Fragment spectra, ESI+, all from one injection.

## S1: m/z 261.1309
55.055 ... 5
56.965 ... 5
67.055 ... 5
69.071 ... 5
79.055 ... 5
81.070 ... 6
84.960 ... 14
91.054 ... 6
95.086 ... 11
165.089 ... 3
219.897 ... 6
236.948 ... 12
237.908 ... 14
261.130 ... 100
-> By mass alone: 95.086 C7H11+, 91.054 C7H7+, 81.070 C6H9+, 79.055 C6H7+, 69.071 C5H9+, 67.055 C5H7+, 55.055 C4H7+. Commonly read as 91.054 (benzyl or tropylium), though other structures fit. tR 121 s.

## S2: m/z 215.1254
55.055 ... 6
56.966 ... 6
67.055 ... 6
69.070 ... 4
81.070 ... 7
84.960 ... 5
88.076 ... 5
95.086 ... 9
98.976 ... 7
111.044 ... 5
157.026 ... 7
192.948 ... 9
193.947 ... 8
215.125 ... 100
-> No confident match or formula. tR 122 s.

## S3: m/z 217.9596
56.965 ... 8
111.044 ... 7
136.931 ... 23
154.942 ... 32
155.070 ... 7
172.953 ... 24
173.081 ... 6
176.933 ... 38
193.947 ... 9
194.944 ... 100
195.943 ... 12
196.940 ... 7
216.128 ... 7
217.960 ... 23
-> Reads as inorganic or metal-containing ion. tR 123 s.

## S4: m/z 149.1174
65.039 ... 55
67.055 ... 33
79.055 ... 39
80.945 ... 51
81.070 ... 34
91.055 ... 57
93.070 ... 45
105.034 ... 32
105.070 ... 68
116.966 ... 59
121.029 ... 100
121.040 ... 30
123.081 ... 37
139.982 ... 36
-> Tentative composition C7H17O3+. This spectrum alone may not be enough to confirm it. tR 123 s.

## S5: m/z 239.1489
55.055 ... 36 (C4H7+)
57.071 ... 30 (C4H9+)
67.055 ... 40 (C5H7+)
69.070 ... 36 (C5H9+)
79.055 ... 22 (C6H7+)
81.070 ... 56 (C6H9+)
83.086 ... 26 (C6H11+)
84.960 ... 24
89.060 ... 100 (C4H9O2+)
93.070 ... 25 (C7H9+)
95.086 ... 49 (C7H11+)
109.101 ... 28 (C8H13+)
133.086 ... 54 (C6H13O3+)
194.943 ... 29
-> Tentative composition C10H23O6+. tR 123 s.

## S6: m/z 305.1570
69.034 ... 11 (C4H5O+)
70.066 ... 9
72.081 ... 5
84.045 ... 2
84.081 ... 3
86.097 ... 3
113.060 ... 100 (C6H9O2+)
114.063 ... 6
137.046 ... 3
197.891 ... 2
208.883 ... 2
305.157 ... 100 (C12H26NaO7+ precursor)
-> [M+Na]+ of C12H26O7, probably Hexaethylene glycol, OCCOCCOCCOCCOCCOCCO. This ion alone may not settle the call. tR 124 s.

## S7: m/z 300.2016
57.071 ... 13 (C4H9+)
67.055 ... 16 (C5H7+)
69.071 ... 16 (C5H9+)
70.066 ... 47
81.070 ... 21 (C6H9+)
83.086 ... 13 (C6H11+)
84.081 ... 44
86.097 ... 12
89.060 ... 100 (C4H9O2+)
95.086 ... 19 (C7H11+)
129.102 ... 14
133.086 ... 41 (C6H13O3+)
177.112 ... 14
283.175 ... 64 (C12H27O7+)
-> Tentative composition C12H30NO7+. This scan alone may not settle the call. tR 124 s.

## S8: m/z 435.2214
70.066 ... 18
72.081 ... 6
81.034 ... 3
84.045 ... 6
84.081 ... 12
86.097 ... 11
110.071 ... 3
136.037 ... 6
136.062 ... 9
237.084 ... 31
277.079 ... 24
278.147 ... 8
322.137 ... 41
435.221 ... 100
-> By mass alone: 136.062 C5H6N5+, 110.071 C5H8N3+, 86.097 C5H12N+, 84.081 C5H10N+, 84.045 C4H6NO+, 81.034 C5H5O+, 72.081 C4H10N+, 70.066 C4H8N+. Commonly read as 136.062 (protonated adenine), 84.081 (lysine or pipecolate immonium), 70.066 (proline immonium), though other structures fit. tR 124 s.

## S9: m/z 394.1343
57.071 ... 19 (C4H9+)
70.066 ... 30 (C4H8N+)
71.086 ... 15 (C5H11+)
72.081 ... 12 (C4H10N+)
84.045 ... 14 (C4H6NO+)
84.081 ... 27 (C5H10N+)
86.097 ... 13 (C5H12N+)
110.071 ... 19
120.081 ... 17 (C8H10N+)
136.062 ... 28 (C4H10NO4+)
149.023 ... 100 (C8H5O3+)
150.027 ... 57
179.034 ... 13 (C9H7O4+)
316.100 ... 16
-> Likely formula C15H23NO11 ([M+H]+, ion C15H24NO11+). This scan alone may not settle the call. tR 124 s.

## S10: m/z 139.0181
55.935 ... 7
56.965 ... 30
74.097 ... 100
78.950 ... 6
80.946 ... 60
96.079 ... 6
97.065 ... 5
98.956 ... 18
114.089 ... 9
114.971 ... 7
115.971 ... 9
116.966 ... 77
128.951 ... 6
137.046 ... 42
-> Reads as inorganic or metal-containing ion. tR 126 s.

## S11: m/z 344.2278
55.055 ... 4 (C4H7+)
56.966 ... 5
67.055 ... 4 (C5H7+)
70.066 ... 38
72.081 ... 11
81.070 ... 5 (C6H9+)
84.081 ... 21
86.097 ... 14
89.060 ... 100 (C4H9O2+)
129.103 ... 4
133.086 ... 58 (C6H13O3+)
177.112 ... 18 (C8H17O4+)
327.201 ... 58 (C14H31O8+)
328.204 ... 10
-> Composition C14H34NO8+; not identified further. Likely class: Organooxygen compounds. This scan alone may not settle the call. tR 126 s.

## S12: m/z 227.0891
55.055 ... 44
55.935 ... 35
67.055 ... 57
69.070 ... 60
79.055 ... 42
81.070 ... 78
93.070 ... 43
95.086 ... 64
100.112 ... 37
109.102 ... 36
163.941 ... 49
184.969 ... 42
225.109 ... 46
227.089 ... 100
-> By mass alone: 95.086 C7H11+, 81.070 C6H9+, 69.070 C5H9+, 67.055 C5H7+, 55.055 C4H7+. tR 126 s.

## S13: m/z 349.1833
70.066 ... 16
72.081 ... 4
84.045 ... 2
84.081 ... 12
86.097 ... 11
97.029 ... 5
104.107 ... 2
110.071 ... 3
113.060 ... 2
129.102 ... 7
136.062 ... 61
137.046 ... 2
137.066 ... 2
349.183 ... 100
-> By mass alone: 110.071 C5H8N3+, 97.029 C5H5O2+, 86.097 C5H12N+, 84.081 C5H10N+, 72.081 C4H10N+, 70.066 C4H8N+. Commonly read as 86.097 (leucine or isoleucine immonium), 84.081 (lysine or pipecolate immonium), 70.066 (proline immonium), though other structures fit. tR 126 s.

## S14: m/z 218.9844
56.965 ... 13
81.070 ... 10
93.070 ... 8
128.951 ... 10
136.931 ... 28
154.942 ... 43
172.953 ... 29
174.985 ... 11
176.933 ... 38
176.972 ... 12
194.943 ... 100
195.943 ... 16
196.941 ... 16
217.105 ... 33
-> Reads as inorganic or metal-containing ion. This scan alone may not settle the call. tR 128 s.

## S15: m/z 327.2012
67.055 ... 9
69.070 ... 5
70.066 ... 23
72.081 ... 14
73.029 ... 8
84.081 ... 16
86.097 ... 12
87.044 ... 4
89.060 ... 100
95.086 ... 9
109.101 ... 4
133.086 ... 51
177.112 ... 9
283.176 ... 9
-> By mass alone: 95.086 C7H11+, 89.060 C4H9O2+, 86.097 C5H12N+, 84.081 C5H10N+, 73.029 C3H5O2+, 72.081 C4H10N+, 70.066 C4H8N+, 67.055 C5H7+. Commonly read as 89.060 (polyethylene glycol unit), 84.081 (lysine or pipecolate immonium), 70.066 (proline immonium), though other structures fit. tR 128 s.

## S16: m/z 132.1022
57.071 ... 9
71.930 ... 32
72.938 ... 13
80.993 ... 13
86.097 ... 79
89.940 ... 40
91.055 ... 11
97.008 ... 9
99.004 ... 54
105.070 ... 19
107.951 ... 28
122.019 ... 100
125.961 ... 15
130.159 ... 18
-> Likely formula C6H13NO2 ([M+H]+, ion C6H14NO2+). Some main peaks are unassigned, so the spectrum may be mixed. tR 128 s.

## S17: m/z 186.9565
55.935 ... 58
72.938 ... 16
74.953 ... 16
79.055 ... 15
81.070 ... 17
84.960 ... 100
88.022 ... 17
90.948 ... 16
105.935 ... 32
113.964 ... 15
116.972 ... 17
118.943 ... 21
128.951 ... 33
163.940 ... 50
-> Reads as inorganic or metal-containing ion. tR 128 s.

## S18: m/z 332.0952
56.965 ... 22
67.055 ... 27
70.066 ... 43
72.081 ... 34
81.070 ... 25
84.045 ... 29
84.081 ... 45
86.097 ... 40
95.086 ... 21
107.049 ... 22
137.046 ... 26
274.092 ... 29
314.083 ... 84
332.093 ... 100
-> By mass alone: 107.049 C7H7O+, 95.086 C7H11+, 86.097 C5H12N+, 84.081 C5H10N+, 84.045 C4H6NO+, 81.070 C6H9+, 72.081 C4H10N+, 70.066 C4H8N+, 67.055 C5H7+. Commonly read as 84.081 (lysine or pipecolate immonium), 84.045 (glutamate or glutamine fragment), 70.066 (proline immonium), though other structures fit. tR 129 s.

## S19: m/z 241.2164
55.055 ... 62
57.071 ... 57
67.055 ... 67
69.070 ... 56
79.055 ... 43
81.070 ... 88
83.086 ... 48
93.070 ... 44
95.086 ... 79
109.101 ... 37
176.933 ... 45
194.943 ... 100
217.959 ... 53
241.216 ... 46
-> By mass alone: 109.101 C8H13+, 95.086 C7H11+, 83.086 C6H11+, 81.070 C6H9+, 69.070 C5H9+, 67.055 C5H7+, 57.071 C4H9+, 55.055 C4H7+. tR 129 s.

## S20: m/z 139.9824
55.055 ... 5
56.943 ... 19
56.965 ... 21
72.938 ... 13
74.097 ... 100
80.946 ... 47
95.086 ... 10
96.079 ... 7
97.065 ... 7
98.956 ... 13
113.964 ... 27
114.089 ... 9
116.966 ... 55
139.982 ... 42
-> Reads as inorganic or metal-containing ion. tR 129 s.

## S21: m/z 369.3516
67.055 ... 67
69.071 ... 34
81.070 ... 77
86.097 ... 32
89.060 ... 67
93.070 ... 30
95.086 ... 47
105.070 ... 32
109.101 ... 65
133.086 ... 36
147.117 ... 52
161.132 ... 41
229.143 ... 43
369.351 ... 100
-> By mass alone: 147.117 C11H15+, 133.086 C6H13O3+, 109.101 C8H13+, 105.070 C8H9+, 95.086 C7H11+, 93.070 C7H9+, 89.060 C4H9O2+, 86.097 C5H12N+, 81.070 C6H9+, 69.071 C5H9+, 67.055 C5H7+. Commonly read as 133.086 (polyethylene glycol unit), 89.060 (polyethylene glycol unit), though other structures fit. tR 130 s.

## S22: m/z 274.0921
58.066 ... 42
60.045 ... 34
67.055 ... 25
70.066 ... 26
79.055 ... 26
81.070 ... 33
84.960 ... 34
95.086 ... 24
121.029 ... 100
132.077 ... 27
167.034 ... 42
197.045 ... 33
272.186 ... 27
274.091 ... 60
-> Tentative formulas, best first: C11H16NO7+ (81% of fragment height). The first would be C11H15NO7 as [M+H]+. If C11H16NO7+: main product ions: 197.045 C9H9O5+, 167.034 C8H7O4+, 121.029 C7H5O2+, 95.086 C7H11+, 81.070 C6H9+, 79.055 C6H7+, 70.066 C4H8N+, 67.055 C5H7+, 60.045 C2H6NO+, 58.066 C3H8N+. tR 130 s.

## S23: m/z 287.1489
56.965 ... 7
69.034 ... 19 (C4H5O+)
70.066 ... 9
81.070 ... 7 (C6H9+)
84.081 ... 7
84.960 ... 9
86.097 ... 8
95.086 ... 10 (C7H11+)
113.060 ... 100 (C6H9O2+)
137.045 ... 10 (C4H9O5+)
197.115 ... 9
237.908 ... 7
285.166 ... 17
287.147 ... 7 (C14H23O6+ precursor)
-> Likely formula C14H22O6 ([M+H]+, ion C14H23O6+). This scan alone may not settle the call. tR 130 s.
Chance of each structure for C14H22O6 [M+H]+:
  39% C=C(C)C(=O)OCCOCCOCCOC(=O)C(=C)C
  61% other

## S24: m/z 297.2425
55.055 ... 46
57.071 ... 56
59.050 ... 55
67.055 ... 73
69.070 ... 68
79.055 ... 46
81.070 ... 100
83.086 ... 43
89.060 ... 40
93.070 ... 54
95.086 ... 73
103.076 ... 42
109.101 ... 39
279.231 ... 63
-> By mass alone: 109.101 C8H13+, 103.076 C5H11O2+, 95.086 C7H11+, 93.070 C7H9+, 89.060 C4H9O2+, 83.086 C6H11+, 81.070 C6H9+, 79.055 C6H7+, 69.070 C5H9+, 67.055 C5H7+, 59.050 C3H7O+, 57.071 C4H9+, 55.055 C4H7+. Commonly read as 89.060 (polyethylene glycol unit), though other structures fit. tR 131 s.

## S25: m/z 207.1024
56.965 ... 24
67.055 ... 26 (C5H7+)
79.055 ... 29 (C6H7+)
81.070 ... 31 (C6H9+)
84.960 ... 100
91.055 ... 28 (C7H7+)
93.070 ... 25 (C7H9+)
95.086 ... 26 (C7H11+)
105.070 ... 23 (C8H9+)
174.985 ... 40
176.981 ... 22
184.969 ... 97
185.988 ... 21
186.965 ... 37
-> Tentative composition C12H15O3+. This scan alone may not settle the call. tR 131 s.

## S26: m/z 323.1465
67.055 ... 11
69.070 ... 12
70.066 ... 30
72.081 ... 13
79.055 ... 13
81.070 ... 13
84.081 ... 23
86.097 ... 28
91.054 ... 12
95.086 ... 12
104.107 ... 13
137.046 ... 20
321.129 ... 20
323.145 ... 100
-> By mass alone: 104.107 C5H14NO+, 95.086 C7H11+, 91.054 C7H7+, 86.097 C5H12N+, 84.081 C5H10N+, 81.070 C6H9+, 79.055 C6H7+, 72.081 C4H10N+, 70.066 C4H8N+, 69.070 C5H9+, 67.055 C5H7+. Commonly read as 104.107 (choline), 91.054 (benzyl or tropylium), 84.081 (lysine or pipecolate immonium), though other structures fit. tR 131 s.

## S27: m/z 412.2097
60.081 ... 7 (C3H10N+)
67.055 ... 4 (C5H7+)
70.066 ... 5 (C4H8N+)
71.074 ... 2
84.081 ... 3
86.097 ... 35 (C5H12N+)
104.107 ... 9 (C5H14NO+)
109.101 ... 4 (C8H13+)
125.000 ... 20 (C2H6O4P+)
136.062 ... 3
184.073 ... 100 (C5H15NO4P+)
185.077 ... 6
412.209 ... 10 (C17H35NO8P+ precursor)
-> A weak lead: LPC 9:1;O, C17H34NO8P, [M+H]+. tR 131 s.

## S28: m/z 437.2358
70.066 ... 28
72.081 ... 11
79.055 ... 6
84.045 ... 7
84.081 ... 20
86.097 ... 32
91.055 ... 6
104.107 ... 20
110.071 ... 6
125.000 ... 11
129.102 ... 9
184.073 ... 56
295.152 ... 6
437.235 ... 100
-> By mass alone: 110.071 C5H8N3+, 104.107 C5H14NO+, 91.055 C7H7+, 86.097 C5H12N+, 84.081 C5H10N+, 84.045 C4H6NO+, 79.055 C6H7+, 72.081 C4H10N+, 70.066 C4H8N+. Commonly read as 104.107 (choline), 84.081 (lysine or pipecolate immonium), 70.066 (proline immonium), though other structures fit. tR 132 s.

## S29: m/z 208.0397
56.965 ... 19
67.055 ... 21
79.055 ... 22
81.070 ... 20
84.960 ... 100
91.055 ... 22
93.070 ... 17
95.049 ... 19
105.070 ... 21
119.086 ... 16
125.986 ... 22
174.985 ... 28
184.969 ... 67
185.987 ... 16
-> By mass alone: 67.055 C5H7+. tR 132 s.

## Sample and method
Organism: Mus musculus
Mass spectrometer: Q Exactive
Material: heart slices
Extract: dichloromethane-methanol (3:1)
Method: C8 column, positive mode, Q Exactive
Dataset: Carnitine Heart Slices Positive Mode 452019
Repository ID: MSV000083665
